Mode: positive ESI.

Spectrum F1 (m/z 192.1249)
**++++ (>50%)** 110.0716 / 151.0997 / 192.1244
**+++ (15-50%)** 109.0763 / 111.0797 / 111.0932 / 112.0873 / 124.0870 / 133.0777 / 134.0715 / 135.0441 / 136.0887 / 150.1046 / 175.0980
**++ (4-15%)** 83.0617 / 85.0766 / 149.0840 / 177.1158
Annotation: The ion is C9H14N5+. Another ion of the same compound would help confirm this. Retention 7.6 min.

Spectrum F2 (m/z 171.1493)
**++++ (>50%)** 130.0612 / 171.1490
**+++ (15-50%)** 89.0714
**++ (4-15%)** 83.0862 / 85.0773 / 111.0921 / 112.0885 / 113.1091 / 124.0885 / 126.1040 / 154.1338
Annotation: Ion formula probably C9H19N2O+. Retention 7.7 min.

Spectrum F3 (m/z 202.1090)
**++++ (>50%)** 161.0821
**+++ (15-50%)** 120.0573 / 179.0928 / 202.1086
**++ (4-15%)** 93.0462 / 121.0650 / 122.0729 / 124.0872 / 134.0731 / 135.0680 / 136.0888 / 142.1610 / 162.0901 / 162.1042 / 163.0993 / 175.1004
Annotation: Ion formula probably C10H12N5+. Another ion of the same compound would help confirm this. (p = 0.89). Retention 7.6 min.
Peaks: m/z 202.1086 C10H12N5+ (precursor); m/z 161.0821 C8H9N4+ loss of C2H3N; m/z 124.0872 C6H10N3+ loss of C4H2N2

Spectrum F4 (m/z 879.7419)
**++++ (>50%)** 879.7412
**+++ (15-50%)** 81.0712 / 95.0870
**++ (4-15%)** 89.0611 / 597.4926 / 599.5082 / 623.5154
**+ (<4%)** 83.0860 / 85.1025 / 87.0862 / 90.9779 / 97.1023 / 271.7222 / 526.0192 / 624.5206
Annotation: The ion is C55H100NaO6+. This scan alone may not settle the call. Retention 7.7 min.

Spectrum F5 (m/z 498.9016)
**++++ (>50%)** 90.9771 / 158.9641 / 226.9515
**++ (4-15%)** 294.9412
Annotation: Likely salt cluster ion: C7H3O10F6Na6+. (p = 0.96). Retention 7.7 min.

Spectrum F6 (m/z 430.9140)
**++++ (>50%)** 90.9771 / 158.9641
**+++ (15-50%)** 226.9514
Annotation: Likely salt cluster ion: C6H6O12Na7+. (p = 0.84). Retention 7.6 min.

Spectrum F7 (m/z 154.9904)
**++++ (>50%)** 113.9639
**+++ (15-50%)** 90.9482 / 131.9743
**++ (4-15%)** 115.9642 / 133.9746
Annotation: Reads as inorganic or metal-containing ion. (p = 0.80). Retention 7.8 min.

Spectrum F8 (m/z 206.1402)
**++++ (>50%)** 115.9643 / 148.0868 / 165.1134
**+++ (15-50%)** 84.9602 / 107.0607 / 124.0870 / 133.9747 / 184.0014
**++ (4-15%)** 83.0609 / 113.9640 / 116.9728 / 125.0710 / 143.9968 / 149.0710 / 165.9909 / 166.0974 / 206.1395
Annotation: The ion is C10H16N5+. This scan alone may not settle the call. Retention 7.8 min.

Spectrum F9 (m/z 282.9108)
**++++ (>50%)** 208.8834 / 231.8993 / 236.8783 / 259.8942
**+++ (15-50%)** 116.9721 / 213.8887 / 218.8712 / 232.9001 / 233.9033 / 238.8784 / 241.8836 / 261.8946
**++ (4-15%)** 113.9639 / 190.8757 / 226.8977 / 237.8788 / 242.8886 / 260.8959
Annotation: Reads as inorganic or metal-containing ion. (p = 0.80). Retention 7.8 min.

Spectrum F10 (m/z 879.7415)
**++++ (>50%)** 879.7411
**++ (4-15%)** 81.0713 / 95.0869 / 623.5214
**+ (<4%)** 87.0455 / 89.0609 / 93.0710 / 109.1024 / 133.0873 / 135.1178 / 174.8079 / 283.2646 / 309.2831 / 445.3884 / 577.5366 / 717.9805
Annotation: The ion is C55H100NaO6+. This scan alone may not settle the call. Retention 7.6 min.

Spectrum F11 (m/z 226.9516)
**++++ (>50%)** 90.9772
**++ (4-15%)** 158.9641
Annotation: Likely salt cluster ion: C3HO4F3Na3+. (p = 0.97). Retention 7.6 min.

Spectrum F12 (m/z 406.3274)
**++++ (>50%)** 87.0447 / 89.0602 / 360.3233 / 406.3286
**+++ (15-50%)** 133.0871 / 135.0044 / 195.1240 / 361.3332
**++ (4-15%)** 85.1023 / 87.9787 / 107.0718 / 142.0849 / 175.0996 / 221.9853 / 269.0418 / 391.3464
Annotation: Ion formula probably C23H45NNaO3+. This scan alone may not settle the call. (p = 0.73). Retention 7.6 min.
Peaks: m/z 406.3286 C23H45NNaO3+ (precursor); m/z 360.3233 C22H43NNaO+ loss of CH2O2; m/z 142.0849 C5H13NNaO2+; m/z 87.0447 C4H7O2+
Chance of each structure for C23H45NO3 [M+Na]+: 11-(dodecanoylamino)undecanoic acid, CCCCCCCCCCCC(=O)NCCCCCCCCCCC(=O)O (0.09); 2-methyl-13-(nonylamino)-4-oxotridecanoic acid, CCCCCCCCCNCCCCCCCCCC(=O)CC(C)C(=O)O (0.04); none of these (0.87)

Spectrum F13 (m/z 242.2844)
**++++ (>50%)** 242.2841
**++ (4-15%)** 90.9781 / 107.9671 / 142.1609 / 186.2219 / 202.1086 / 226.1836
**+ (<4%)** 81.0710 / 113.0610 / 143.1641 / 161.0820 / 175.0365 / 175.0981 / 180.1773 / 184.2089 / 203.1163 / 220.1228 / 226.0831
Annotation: The ion is C16H36N+. Retention 7.7 min.

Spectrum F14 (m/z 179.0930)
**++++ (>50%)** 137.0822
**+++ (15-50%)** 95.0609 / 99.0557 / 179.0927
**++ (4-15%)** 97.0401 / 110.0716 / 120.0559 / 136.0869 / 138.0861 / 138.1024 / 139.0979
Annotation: Ion C8H11N4O+, likely [M+H]+ of C8H10N4O; structure open. (p = 0.83). Retention 7.6 min.
Peaks: m/z 179.0927 C8H11N4O+ (precursor); m/z 137.0822 C6H9N4+ loss of C2H2O; m/z 136.0869 C7H10N3+ loss of HNCO; m/z 120.0559 C6H6N3+ loss of C2H5NO; m/z 110.0716 C5H8N3+ loss of C3H3NO; m/z 99.0557 C4H7N2O+ loss of C4H4N2; m/z 97.0401 C4H5N2O+ loss of C4H6N2; m/z 95.0609 C5H7N2+ loss of C3H4N2O

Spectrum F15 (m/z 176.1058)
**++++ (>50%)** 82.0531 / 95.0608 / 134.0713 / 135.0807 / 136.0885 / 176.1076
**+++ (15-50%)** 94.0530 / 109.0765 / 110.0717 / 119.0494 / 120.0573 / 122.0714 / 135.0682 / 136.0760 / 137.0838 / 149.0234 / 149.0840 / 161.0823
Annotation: Fragments with one fitting formula: 161.0823 C8H9N4+, 136.0760 C8H10NO+, 135.0807 C9H11O+, 134.0713 C7H8N3+, 122.0714 C6H8N3+, 110.0717 C5H8N3+, 109.0765 C6H9N2+. Often a marker: 136.0760 (tyrosine immonium), 110.0717 (histidine immonium); isomers are possible. Retention 7.6 min.

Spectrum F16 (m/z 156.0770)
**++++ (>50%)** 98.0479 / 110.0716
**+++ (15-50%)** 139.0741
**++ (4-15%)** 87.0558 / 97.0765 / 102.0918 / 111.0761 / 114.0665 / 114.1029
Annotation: Ion C6H10N3O2+, likely [M+H]+ of C6H9N3O2; structure open. (p = 0.80). Retention 7.6 min.
Peaks: m/z 139.0741 C6H9N3O+•; m/z 114.0665 C4H8N3O+ loss of C2H2O; m/z 110.0716 C5H8N3+ loss of CH2O2; m/z 97.0765 C5H9N2+ loss of CHNO2; m/z 87.0558 C3H7N2O+ loss of C3H3NO

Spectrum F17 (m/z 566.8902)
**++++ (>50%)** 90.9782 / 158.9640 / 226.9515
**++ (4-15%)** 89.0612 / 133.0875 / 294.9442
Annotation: Reads as inorganic or metal-containing ion. (p = 0.80). Retention 7.7 min.

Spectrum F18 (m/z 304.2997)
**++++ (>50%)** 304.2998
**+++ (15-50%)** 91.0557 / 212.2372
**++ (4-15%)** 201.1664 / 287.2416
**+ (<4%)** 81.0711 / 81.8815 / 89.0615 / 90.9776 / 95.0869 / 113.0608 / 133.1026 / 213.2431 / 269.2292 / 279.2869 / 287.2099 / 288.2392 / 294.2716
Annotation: The ion is C21H38N+. This scan alone may not settle the call. Retention 7.6 min.

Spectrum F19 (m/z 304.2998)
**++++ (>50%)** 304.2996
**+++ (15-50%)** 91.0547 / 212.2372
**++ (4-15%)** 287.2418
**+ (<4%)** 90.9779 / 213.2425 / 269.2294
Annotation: Benzododecinium, CCCCCCCCCCCC[N+](C)(C)Cc1ccccc1 or a close isomer (C21H38N, [M]+). Class: Benzene and substituted derivatives. This scan alone may not settle the call. (p = 0.90). Retention 7.7 min.
Peaks: m/z 304.2996 C21H38N+ (precursor); m/z 212.2372 C14H30N+ loss of C7H8; m/z 91.0547 C7H7+
Chance of each structure for C21H38N [M]+: Benzododecinium, CCCCCCCCCCCC[N+](C)(C)Cc1ccccc1 (0.90); none of these (0.10)

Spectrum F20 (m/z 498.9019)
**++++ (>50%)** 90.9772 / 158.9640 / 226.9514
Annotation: Likely salt cluster ion: C7H3O10F6Na6+. (p = 0.96). Retention 7.6 min.

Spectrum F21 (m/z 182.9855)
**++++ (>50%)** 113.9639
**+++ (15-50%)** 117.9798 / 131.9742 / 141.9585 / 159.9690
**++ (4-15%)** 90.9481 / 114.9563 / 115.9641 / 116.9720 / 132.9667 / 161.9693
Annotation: Reads as inorganic or metal-containing ion. (p = 0.80). Retention 7.8 min.

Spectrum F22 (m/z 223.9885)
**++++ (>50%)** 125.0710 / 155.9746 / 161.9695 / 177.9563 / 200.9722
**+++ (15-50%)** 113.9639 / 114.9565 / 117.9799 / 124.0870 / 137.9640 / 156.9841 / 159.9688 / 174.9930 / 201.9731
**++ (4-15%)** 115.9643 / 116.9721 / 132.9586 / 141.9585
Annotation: Reads as inorganic or metal-containing ion. (p = 0.80). Retention 7.8 min.

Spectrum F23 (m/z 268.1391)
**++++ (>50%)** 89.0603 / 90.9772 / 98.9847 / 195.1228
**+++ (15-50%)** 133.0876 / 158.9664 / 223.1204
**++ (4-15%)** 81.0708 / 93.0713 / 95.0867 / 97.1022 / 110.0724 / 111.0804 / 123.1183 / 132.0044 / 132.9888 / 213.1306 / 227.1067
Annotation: Ion formula probably C10H22NO7+. The call may need more than this one scan. Retention 7.6 min.

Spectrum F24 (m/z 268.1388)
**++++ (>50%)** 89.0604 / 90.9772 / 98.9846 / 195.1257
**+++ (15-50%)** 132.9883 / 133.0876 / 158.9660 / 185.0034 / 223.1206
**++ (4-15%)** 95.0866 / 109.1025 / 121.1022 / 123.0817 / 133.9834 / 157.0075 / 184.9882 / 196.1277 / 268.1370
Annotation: Ion formula probably C10H22NO7+. The call may need more than this one scan. Much of the strong signal is not assigned to this ion. Retention 7.7 min.

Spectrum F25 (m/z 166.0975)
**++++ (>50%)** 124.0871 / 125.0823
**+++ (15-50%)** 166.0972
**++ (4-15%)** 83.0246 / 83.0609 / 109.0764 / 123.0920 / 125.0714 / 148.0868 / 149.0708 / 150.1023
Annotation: Ion C8H12N3O+, likely [M+H]+ of C8H11N3O; structure open. (p = 0.88). Retention 7.7 min.
Peaks: m/z 166.0972 C8H12N3O+ (precursor); m/z 149.0708 C8H9N2O+ loss of NH3; m/z 148.0868 C8H10N3+ loss of H2O; m/z 125.0714 C6H9N2O+ loss of C2H3N; m/z 124.0871 C6H10N3+ loss of C2H2O; m/z 123.0920 C7H11N2+ loss of HNCO; m/z 109.0764 C6H9N2+ loss of C2H3NO; m/z 83.0609 C4H7N2+ loss of C4H5NO; m/z 83.0246 C3H3N2O+ loss of C5H9N
Chance of each structure for C8H11N3O [M+H]+: N-(2,5-dimethylpyrimidin-4-yl)acetamide, CC(=O)Nc1nc(C)ncc1C (in silico) (0.09); CC(=O)Nc1cnc(C)nc1C (in silico) (0.04); CC(=O)Nc1nc(C)cnc1C (in silico) (0.04); none of these (0.83)

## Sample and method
Species: Homo sapiens
Instrument: Q Exactive
Preparation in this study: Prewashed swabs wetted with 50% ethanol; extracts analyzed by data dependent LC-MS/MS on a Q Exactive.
Material: skin and surface swab
Extract: 50% ethanol swab
Dataset: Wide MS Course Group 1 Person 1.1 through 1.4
